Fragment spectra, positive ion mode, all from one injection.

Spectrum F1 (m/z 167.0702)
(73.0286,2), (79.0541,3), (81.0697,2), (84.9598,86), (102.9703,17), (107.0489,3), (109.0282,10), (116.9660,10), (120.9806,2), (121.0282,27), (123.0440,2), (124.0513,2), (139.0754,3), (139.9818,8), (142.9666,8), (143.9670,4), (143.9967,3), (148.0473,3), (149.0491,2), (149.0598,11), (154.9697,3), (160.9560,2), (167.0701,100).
Likely formula C9H10O3 ([M+H]+, ion C9H11O3+). Retention time: 1.5 min.

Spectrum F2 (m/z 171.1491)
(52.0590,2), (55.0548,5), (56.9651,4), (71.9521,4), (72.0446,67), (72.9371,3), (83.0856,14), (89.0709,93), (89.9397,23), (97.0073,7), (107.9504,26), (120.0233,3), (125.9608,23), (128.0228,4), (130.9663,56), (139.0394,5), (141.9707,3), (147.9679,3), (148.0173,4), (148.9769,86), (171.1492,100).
[M+H]+ of C9H18N2O; best candidate, uncertain: 3-Cyclohexyl-1,1-dimethylurea, CN(C)C(=O)NC1CCCCC1. Retention time: 1.5 min.

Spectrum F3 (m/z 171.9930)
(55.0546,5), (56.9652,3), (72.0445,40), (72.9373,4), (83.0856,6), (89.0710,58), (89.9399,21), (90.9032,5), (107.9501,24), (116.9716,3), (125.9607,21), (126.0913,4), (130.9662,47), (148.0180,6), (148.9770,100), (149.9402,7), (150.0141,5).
Reads as inorganic or metal-containing ion. Retention time: 1.5 min.

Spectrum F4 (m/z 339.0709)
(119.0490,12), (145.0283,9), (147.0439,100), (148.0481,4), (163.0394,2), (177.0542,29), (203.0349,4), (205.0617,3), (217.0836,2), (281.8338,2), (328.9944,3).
Likely formula C15H14O9 ([M+H]+, ion C15H15O9+). Retention time: 1.5 min.
Fragment ions: 119.0490 C8H7O+ | 145.0283 C9H5O2+ | 147.0439 C9H7O2+ | 177.0542 C10H9O3+

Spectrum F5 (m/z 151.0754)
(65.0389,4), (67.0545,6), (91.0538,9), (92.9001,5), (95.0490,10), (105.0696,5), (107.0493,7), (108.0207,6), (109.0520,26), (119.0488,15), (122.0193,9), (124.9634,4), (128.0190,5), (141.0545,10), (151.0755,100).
Likely formula C9H10O2 ([M+H]+, ion C9H11O2+). Retention time: 1.6 min.
Chance of each structure for C9H10O2 [M+H]+: 2-Methoxy-4-vinylphenol, C=Cc1ccc(O)c(OC)c1 (0.33) | 7-methoxybicyclo[4.2.0]octa-1(6),2,4-trien-2-ol, COC1Cc2c(O)cccc21 (0.05) | Methyl phenylacetate, COC(=O)Cc1ccccc1 (0.03) | something else (0.59)
Fragment ions: 65.0389 C5H5+ | 67.0545 C5H7+ | 91.0538 C7H7+ | 95.0490 C6H7O+ | 105.0696 C8H9+ | 107.0493 C7H7O+ | 108.0207 C6H4O2+• | 119.0488 C8H7O+ | 151.0755 C9H11O2+ precursor

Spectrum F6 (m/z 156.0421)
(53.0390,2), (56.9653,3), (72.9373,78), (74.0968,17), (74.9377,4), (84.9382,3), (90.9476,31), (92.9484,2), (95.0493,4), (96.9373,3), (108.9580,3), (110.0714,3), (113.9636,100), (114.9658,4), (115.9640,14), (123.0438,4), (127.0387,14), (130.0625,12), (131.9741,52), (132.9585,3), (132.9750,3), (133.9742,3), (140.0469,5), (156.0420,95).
Ion formula probably C8H7NNaO+. Another ion of the same compound would help confirm this. Some main peaks are unassigned, so the spectrum may be mixed. Retention time: 1.6 min.

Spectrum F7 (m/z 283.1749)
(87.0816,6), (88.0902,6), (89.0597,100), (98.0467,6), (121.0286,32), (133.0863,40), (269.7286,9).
Likely Hexaethylene glycol, OCCOCCOCCOCCOCCOCCO (C12H26O7, [M+H]+). Likely class: Organooxygen compounds. Retention time: 1.6 min.
Chance of each structure for C12H26O7 [M+H]+: Hexaethylene glycol, OCCOCCOCCOCCOCCOCCO (0.79) | something else (0.21)
Fragment ions: 89.0597 C4H9O2+ (*CCOCCO) | 121.0286 C7H5O2+ | 133.0863 C6H13O3+ (*CCOCCOCCO)

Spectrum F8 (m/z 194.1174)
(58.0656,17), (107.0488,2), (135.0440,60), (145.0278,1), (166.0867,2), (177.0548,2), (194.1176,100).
Tentatively (4-carboxyphenyl)methyl-trimethylazanium, C[N+](C)(C)Cc1ccc(C(=O)O)cc1 or a related isomer (C11H16NO2, [M]+). Retention time: 1.7 min.
Chance of each structure for C11H16NO2 [M]+: (4-carboxyphenyl)methyl-trimethylazanium, C[N+](C)(C)Cc1ccc(C(=O)O)cc1 (0.50) | (3-carboxyphenyl)methyl-trimethylazanium, C[N+](C)(C)Cc1cccc(C(=O)O)c1 (0.06) | something else (0.44)
Fragment ions: 58.0656 C3H8N+ | 135.0440 C8H7O2+ | 194.1176 C11H16NO2+ precursor

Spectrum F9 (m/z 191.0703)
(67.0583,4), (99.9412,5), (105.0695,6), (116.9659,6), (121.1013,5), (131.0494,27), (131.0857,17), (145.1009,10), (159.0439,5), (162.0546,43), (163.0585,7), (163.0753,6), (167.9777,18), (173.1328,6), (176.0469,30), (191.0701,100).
Ion formula C11H11O3+; adduct and structure open. Retention time: 1.8 min.

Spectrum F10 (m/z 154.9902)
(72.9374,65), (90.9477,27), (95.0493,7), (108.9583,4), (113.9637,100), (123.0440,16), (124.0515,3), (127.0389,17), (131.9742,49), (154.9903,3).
Reads as inorganic or metal-containing ion. Retention time: 1.8 min.

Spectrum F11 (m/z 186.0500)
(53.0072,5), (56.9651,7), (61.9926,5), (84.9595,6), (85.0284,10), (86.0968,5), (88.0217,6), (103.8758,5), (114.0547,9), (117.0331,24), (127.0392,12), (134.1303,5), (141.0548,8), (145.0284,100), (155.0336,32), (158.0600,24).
By mass alone: 114.0547 C5H8NO2+, 85.0284 C4H5O2+. No formula scored well. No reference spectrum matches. Retention time: 1.8 min.

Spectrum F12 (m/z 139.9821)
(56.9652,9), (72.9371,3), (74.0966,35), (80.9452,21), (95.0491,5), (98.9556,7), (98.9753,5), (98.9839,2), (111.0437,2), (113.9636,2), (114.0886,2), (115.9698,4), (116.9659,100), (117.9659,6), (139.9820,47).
Reads as inorganic or metal-containing ion. Retention time: 1.9 min.

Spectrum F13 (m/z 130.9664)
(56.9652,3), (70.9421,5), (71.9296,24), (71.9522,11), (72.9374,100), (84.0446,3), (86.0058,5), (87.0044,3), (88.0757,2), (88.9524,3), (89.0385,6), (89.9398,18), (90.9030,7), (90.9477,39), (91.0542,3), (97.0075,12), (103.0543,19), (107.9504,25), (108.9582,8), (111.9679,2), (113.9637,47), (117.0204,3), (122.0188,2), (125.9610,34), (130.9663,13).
Reads as inorganic or metal-containing ion. Retention time: 1.9 min.

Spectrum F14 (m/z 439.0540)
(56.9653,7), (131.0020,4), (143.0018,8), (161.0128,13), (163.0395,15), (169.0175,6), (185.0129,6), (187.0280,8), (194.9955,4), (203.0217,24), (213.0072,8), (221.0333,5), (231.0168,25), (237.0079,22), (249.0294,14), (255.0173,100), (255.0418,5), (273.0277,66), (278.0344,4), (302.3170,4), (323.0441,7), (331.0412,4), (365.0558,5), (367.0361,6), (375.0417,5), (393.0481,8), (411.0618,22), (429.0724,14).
Reads as metal adduct ion. Retention time: 2.0 min.

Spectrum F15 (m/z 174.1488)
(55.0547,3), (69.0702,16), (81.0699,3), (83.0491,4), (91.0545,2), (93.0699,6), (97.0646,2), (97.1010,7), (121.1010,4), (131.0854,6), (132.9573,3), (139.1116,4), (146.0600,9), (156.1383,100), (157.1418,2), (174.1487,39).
[M+H]+ of C9H19NO2; best candidate, uncertain: 9-aminononanoic acid, NCCCCCCCCC(=O)O. Retention time: 2.0 min.
Chance of each structure for C9H19NO2 [M+H]+: 9-aminononanoic acid, NCCCCCCCCC(=O)O (0.66) | something else (0.34)
Fragment ions: 69.0702 C5H9+ | 93.0699 C7H9+ | 97.1010 C7H13+ | 156.1383 C9H18NO+ | 174.1487 C9H20NO2+ precursor

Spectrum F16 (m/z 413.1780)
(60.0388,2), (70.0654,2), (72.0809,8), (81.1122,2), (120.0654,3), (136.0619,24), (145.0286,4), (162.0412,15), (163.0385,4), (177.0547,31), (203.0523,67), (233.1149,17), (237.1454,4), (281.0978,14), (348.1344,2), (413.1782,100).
Ion formula probably C18H30NaO9+. A better scan would help confirm this. Retention time: 2.0 min.
Fragment ions: 145.0286 C9H5O2+ | 163.0385 C9H7O3+ | 177.0547 C10H9O3+ | 203.0523 C6H12NaO6+ | 233.1149 C12H18NaO3+ | 237.1454 C12H22NaO3+ | 413.1782 C18H30NaO9+ precursor

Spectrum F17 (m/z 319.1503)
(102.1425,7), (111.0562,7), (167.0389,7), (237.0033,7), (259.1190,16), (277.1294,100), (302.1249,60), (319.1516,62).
Ion formula probably C14H19N6O3+. Retention time: 2.0 min.
Fragment ions: 111.0562 C5H7N2O+ | 259.1190 C13H15N4O2+ | 277.1294 C13H17N4O3+ | 302.1249 C14H16N5O3+ | 319.1516 C14H19N6O3+ precursor

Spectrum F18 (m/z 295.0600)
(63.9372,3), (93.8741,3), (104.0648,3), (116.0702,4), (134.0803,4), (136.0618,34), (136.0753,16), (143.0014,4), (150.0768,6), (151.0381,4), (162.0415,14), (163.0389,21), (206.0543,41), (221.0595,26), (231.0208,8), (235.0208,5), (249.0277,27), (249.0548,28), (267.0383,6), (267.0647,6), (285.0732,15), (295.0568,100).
Neutral losses: CO to 267.0647, CH2O2 to 249.0548, C2H2O3 to 221.0595. By mass alone: 136.0753 C8H10NO+, 136.0618 C5H6N5+, 116.0702 C5H10NO2+. Often a marker: 136.0753 (tyrosine immonium), 136.0618 (protonated adenine); isomers are possible. No formula scored well. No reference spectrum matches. Retention time: 2.0 min.

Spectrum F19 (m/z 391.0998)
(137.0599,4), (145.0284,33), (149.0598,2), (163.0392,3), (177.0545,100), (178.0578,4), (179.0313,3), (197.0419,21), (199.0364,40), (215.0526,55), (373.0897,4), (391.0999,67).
Likely 3-O-Feruloylquinic acid, COc1cc(C=CC(=O)OC2CC(O)(C(=O)O)CC(O)C2O)ccc1O (C17H20O9, [M+Na]+). Likely class: Organooxygen compounds. Retention time: 2.1 min.
Chance of each structure for C17H20O9 [M+Na]+: 3-O-Feruloylquinic acid, COc1cc(C=CC(=O)OC2CC(O)(C(=O)O)CC(O)C2O)ccc1O (0.71) | 4-Feruloylquinic acid, COc1cc(C=CC(=O)OC2C(O)CC(O)(C(=O)O)CC2O)ccc1O (0.09) | something else (0.20)
Fragment ions: 137.0599 C8H9O2+ | 145.0284 C9H5O2+ | 177.0545 C10H9O3+ feruloyl acylium | 197.0419 C7H10NaO5+ | 199.0364 C10H8NaO3+ | 215.0526 C7H12NaO6+ | 373.0897 C17H18NaO8+ | 391.0999 C17H20NaO9+ precursor

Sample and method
Source given for the study: C57BL/6N
Instrument: Q Exactive
Material: rodent bedding
Method: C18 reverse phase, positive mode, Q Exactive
Extract: methanol-water (1:1)
Latitude and longitude as deposited: 42.06 N, 87.67 W
Time: post stress
Study: ONR Primary - Stool
Repository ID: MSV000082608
